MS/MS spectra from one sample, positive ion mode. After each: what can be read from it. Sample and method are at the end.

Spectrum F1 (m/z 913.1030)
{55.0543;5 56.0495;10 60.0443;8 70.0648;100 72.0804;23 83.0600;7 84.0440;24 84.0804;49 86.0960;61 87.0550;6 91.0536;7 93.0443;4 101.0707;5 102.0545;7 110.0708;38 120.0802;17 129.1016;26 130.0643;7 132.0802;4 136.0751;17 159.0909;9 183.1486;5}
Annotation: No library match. Formula: undetermined. Small ions: 159.0909 C10H11N2+, 130.0643 C9H8N+, 120.0802 C8H10N+, 102.0545 C4H8NO2+, 91.0536 C7H7+, 87.0550 C3H7N2O+, 86.0960 C5H12N+, 84.0804 C5H10N+, 84.0440 C4H6NO+, 83.0600 C4H7N2+, 72.0804 C4H10N+, 70.0648 C4H8N+, 60.0443 C2H6NO+, 56.0495 C3H6N+. Commonly read as 120.0802 (phenylalanine immonium), 86.0960 (leucine or isoleucine immonium), 84.0804 (lysine or pipecolate immonium), though other structures fit. RT 5.0 min.

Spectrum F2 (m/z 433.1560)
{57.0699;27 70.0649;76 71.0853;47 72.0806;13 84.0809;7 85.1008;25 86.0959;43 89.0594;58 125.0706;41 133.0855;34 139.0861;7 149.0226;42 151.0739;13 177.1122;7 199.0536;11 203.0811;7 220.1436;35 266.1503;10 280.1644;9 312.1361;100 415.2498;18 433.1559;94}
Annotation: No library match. Formula: undetermined. Small ions: 125.0706 C6H9N2O+, 89.0594 C4H9O2+, 86.0959 C5H12N+, 85.1008 C6H13+, 84.0809 C5H10N+, 72.0806 C4H10N+, 71.0853 C5H11+, 70.0649 C4H8N+, 57.0699 C4H9+. Commonly read as 89.0594 (polyethylene glycol unit), 86.0959 (leucine or isoleucine immonium), 70.0649 (proline immonium), though other structures fit. RT 3.9 min.

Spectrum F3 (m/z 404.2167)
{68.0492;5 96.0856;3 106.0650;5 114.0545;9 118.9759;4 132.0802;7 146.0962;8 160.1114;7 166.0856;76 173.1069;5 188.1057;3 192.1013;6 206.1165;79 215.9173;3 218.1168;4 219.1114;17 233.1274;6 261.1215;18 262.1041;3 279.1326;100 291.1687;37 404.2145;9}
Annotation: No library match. Tentative formulas, best first: C21H30N3O5+ 0.34. Small ions: 160.1114 C11H14N+, 146.0962 C10H12N+, 132.0802 C9H10N+, 114.0545 C5H8NO2+, 68.0492 C4H6N+. RT 4.5 min.

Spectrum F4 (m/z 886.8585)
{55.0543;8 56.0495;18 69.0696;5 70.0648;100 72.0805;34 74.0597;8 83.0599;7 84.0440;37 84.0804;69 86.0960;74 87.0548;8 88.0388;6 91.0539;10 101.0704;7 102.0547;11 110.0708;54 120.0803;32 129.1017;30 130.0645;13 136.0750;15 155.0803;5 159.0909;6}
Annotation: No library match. Formula: undetermined. Small ions: 159.0909 C10H11N2+, 130.0645 C9H8N+, 120.0803 C8H10N+, 102.0547 C4H8NO2+, 101.0704 C4H9N2O+, 91.0539 C7H7+, 88.0388 C3H6NO2+, 87.0548 C3H7N2O+, 86.0960 C5H12N+, 84.0804 C5H10N+, 84.0440 C4H6NO+, 83.0599 C4H7N2+, 74.0597 C3H8NO+, 72.0805 C4H10N+, 70.0648 C4H8N+, 69.0696 C5H9+, 56.0495 C3H6N+, 55.0543 C4H7+. Commonly read as 120.0803 (phenylalanine immonium), 86.0960 (leucine or isoleucine immonium), 84.0804 (lysine or pipecolate immonium), though other structures fit. RT 5.0 min.

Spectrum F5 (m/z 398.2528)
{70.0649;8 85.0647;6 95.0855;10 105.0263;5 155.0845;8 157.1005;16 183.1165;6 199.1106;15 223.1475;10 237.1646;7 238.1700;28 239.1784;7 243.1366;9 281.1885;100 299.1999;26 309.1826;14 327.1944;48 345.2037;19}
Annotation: Tentative composition C21H36NO6+. RT 4.0 min.
Fragment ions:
345.2037: C21H29O4+ loss of 2 H2O + NH3
327.1944: C21H27O3+ loss of H9NO3
309.1826: C21H25O2+ loss of H11NO4
299.1999: C20H27O2+ loss of CH9NO4
281.1885: C20H25O+
239.1784: C18H23+
238.1700: C18H22+•
199.1106: C14H15O+
183.1165: C14H15+
157.1005: C12H13+
155.0845: C12H11+
95.0855: C7H11+
85.0647: C5H9O+

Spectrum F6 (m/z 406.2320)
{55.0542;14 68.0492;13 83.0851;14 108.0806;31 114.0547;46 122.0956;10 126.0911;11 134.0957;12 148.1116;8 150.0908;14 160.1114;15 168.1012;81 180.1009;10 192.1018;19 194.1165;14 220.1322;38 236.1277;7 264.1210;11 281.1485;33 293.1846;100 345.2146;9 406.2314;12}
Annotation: Likely formula C21H31N3O5 ([M+H]+, ion C21H32N3O5+). RT 4.6 min.
Fragment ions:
406.2314: C21H32N3O5+ precursor
345.2146: C20H29N2O3+ loss of CH3NO2
293.1846: C16H25N2O3+
281.1485: C14H21N2O4+
264.1210: C14H18NO4+
236.1277: C13H18NO3+
220.1322: C13H18NO2+
194.1165: C11H16NO2+
192.1018: C11H14NO2+
180.1009: C10H14NO2+
168.1012: C9H14NO2+
160.1114: C11H14N+
150.0908: C9H12NO+
148.1116: C10H14N+
134.0957: C9H12N+
126.0911: C7H12NO+
122.0956: C8H12N+
114.0547: C5H8NO2+
108.0806: C7H10N+
83.0851: C6H11+
68.0492: C4H6N+
55.0542: C4H7+

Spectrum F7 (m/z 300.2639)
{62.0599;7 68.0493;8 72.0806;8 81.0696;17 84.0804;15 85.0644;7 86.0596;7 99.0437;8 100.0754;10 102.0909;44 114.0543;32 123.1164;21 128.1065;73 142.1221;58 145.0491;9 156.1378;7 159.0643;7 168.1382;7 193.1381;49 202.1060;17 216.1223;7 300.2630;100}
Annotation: Tentative composition C16H34N3O2+. A better scan would help confirm this. RT 4.0 min.
Fragment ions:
300.2630: C16H34N3O2+ precursor
168.1382: C10H18NO+
156.1378: C9H18NO+
142.1221: C8H16NO+
128.1065: C7H14NO+
123.1164: C9H15+
114.0543: C5H8NO2+
102.0909: C5H12NO+
100.0754: C5H10NO+
99.0437: C5H7O2+
86.0596: C4H8NO+
85.0644: C5H9O+
84.0804: C5H10N+
81.0696: C6H9+
72.0806: C4H10N+
68.0493: C4H6N+
62.0599: C2H8NO+

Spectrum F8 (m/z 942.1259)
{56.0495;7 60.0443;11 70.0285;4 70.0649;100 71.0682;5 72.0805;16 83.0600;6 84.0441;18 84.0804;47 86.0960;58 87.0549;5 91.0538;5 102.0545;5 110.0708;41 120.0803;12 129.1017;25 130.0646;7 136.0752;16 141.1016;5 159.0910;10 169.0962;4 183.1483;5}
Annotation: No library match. Formula: undetermined. Small ions: 159.0910 C10H11N2+, 130.0646 C9H8N+, 120.0803 C8H10N+, 102.0545 C4H8NO2+, 91.0538 C7H7+, 87.0549 C3H7N2O+, 86.0960 C5H12N+, 84.0804 C5H10N+, 84.0441 C4H6NO+, 83.0600 C4H7N2+, 72.0805 C4H10N+, 70.0649 C4H8N+, 60.0443 C2H6NO+, 56.0495 C3H6N+. Commonly read as 86.0960 (leucine or isoleucine immonium), 84.0804 (lysine or pipecolate immonium), 84.0441 (glutamate or glutamine fragment), though other structures fit. RT 4.8 min.

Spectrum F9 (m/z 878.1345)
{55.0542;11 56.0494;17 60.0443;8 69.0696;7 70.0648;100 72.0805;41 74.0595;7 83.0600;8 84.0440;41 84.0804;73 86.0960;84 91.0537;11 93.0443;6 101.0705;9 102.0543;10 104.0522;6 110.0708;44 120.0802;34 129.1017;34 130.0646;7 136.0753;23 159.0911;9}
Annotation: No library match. Formula: undetermined. Small ions: 159.0911 C10H11N2+, 130.0646 C9H8N+, 120.0802 C8H10N+, 102.0543 C4H8NO2+, 101.0705 C4H9N2O+, 93.0443 C5H5N2+, 91.0537 C7H7+, 86.0960 C5H12N+, 84.0804 C5H10N+, 84.0440 C4H6NO+, 83.0600 C4H7N2+, 74.0595 C3H8NO+, 72.0805 C4H10N+, 70.0648 C4H8N+, 69.0696 C5H9+, 60.0443 C2H6NO+, 56.0494 C3H6N+, 55.0542 C4H7+. Commonly read as 120.0802 (phenylalanine immonium), 86.0960 (leucine or isoleucine immonium), 84.0804 (lysine or pipecolate immonium), though other structures fit. RT 5.0 min.

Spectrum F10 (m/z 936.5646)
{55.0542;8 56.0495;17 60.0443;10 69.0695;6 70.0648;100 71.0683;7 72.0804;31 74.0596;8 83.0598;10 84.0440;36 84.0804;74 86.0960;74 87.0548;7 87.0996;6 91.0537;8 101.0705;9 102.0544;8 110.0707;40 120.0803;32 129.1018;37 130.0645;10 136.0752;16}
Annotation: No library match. Formula: undetermined. Small ions: 130.0645 C9H8N+, 120.0803 C8H10N+, 102.0544 C4H8NO2+, 101.0705 C4H9N2O+, 91.0537 C7H7+, 87.0548 C3H7N2O+, 86.0960 C5H12N+, 84.0804 C5H10N+, 84.0440 C4H6NO+, 83.0598 C4H7N2+, 74.0596 C3H8NO+, 72.0804 C4H10N+, 70.0648 C4H8N+, 69.0695 C5H9+, 60.0443 C2H6NO+, 56.0495 C3H6N+, 55.0542 C4H7+. Commonly read as 120.0803 (phenylalanine immonium), 86.0960 (leucine or isoleucine immonium), 84.0804 (lysine or pipecolate immonium), though other structures fit. RT 5.0 min.

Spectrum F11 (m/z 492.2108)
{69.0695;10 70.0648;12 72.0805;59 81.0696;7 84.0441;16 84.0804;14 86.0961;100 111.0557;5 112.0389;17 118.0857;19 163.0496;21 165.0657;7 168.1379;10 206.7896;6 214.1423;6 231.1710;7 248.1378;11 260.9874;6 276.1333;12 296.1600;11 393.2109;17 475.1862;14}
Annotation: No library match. Tentative formulas, best first: C27H30N3O6+ 0.83; C19H34N5O8S+ 0.09. Top candidate: [M+H]+ of C27H29N3O6. Assuming C27H30N3O6+: main product ions: 475.1862 C27H27N2O6+, 296.1600 C14H22N3O4+, 276.1333 C14H18N3O3+, 248.1378 C13H18N3O2+, 214.1423 C11H20NO3+, 168.1379 C10H18NO+, 165.0657 C8H9N2O2+, 163.0496 C8H7N2O2+, 118.0857 C5H12NO2+, 112.0389 C5H6NO2+, 111.0557 C5H7N2O+, 86.0961 C5H12N+, 84.0804 C5H10N+, 84.0441 C4H6NO+, 81.0696 C6H9+, 72.0805 C4H10N+, 70.0648 C4H8N+, 69.0695 C5H9+. Losses from the precursor: NH3 to 475.1862. RT 4.1 min.

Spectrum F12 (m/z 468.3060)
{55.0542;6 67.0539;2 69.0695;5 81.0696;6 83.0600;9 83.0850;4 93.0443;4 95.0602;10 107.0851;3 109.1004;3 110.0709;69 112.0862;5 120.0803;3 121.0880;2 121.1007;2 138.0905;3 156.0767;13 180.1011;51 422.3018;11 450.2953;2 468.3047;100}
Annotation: Tentative composition C24H42N3O6+. RT 4.9 min.
Fragment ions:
468.3047: C24H42N3O6+ precursor
422.3018: C23H40N3O4+ loss of CH2O2
180.1011: C10H14NO2+
156.0767: C6H10N3O2+
120.0803: C8H10N+
112.0862: C5H10N3+
110.0709: C5H8N3+
109.1004: C8H13+
107.0851: C8H11+
95.0602: C5H7N2+
93.0443: C5H5N2+
83.0850: C6H11+
83.0600: C4H7N2+
81.0696: C6H9+
69.0695: C5H9+
55.0542: C4H7+

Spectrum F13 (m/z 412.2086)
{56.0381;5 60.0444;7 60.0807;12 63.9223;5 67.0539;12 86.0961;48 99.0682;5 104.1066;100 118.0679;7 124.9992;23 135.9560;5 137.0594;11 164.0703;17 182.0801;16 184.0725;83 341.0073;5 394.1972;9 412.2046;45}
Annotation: Tentatively the lipid LPC 9:1;O (C17H34NO8P, [M+H]+). RT 4.1 min.
Fragment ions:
412.2046: C17H35NO8P+ precursor
394.1972: C17H33NO7P+ loss of H2O
184.0725: C5H15NO4P+
182.0801: C9H12NO3+
164.0703: C9H10NO2+
137.0594: C8H9O2+
124.9992: C2H6O4P+
104.1066: C5H14NO+
86.0961: C5H12N+
67.0539: C5H7+
60.0807: C3H10N+
60.0444: C2H6NO+

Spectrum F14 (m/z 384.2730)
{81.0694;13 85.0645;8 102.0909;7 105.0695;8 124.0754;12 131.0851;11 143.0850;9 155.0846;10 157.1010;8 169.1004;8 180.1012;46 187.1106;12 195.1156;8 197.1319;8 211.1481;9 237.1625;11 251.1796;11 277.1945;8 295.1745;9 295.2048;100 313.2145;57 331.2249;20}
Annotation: Tentative composition C21H38NO5+. RT 4.5 min.
Fragment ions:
331.2249: C21H31O3+ loss of 2 H2O + NH3
313.2145: C21H29O2+ loss of H9NO3
295.2048: C21H27O+ loss of H11NO4
251.1796: C19H23+
237.1625: C18H21+
211.1481: C16H19+
197.1319: C15H17+
195.1156: C15H15+
187.1106: C13H15O+
180.1012: C10H14NO2+
169.1004: C13H13+
157.1010: C12H13+
155.0846: C12H11+
143.0850: C11H11+
131.0851: C10H11+
105.0695: C8H9+
85.0645: C5H9O+
81.0694: C6H9+

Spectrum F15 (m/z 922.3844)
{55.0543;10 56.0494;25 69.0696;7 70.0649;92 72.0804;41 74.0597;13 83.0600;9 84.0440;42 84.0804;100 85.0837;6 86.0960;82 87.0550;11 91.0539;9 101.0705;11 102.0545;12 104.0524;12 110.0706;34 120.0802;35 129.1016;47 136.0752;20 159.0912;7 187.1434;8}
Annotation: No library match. Formula: undetermined. Small ions: 159.0912 C10H11N2+, 120.0802 C8H10N+, 102.0545 C4H8NO2+, 101.0705 C4H9N2O+, 91.0539 C7H7+, 87.0550 C3H7N2O+, 86.0960 C5H12N+, 84.0804 C5H10N+, 84.0440 C4H6NO+, 83.0600 C4H7N2+, 74.0597 C3H8NO+, 72.0804 C4H10N+, 70.0649 C4H8N+, 69.0696 C5H9+, 56.0494 C3H6N+, 55.0543 C4H7+. Commonly read as 120.0802 (phenylalanine immonium), 86.0960 (leucine or isoleucine immonium), 84.0804 (lysine or pipecolate immonium), though other structures fit. RT 5.0 min.

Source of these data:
Sample origin: Mus musculus
Acquired on: Q Exactive
Dataset: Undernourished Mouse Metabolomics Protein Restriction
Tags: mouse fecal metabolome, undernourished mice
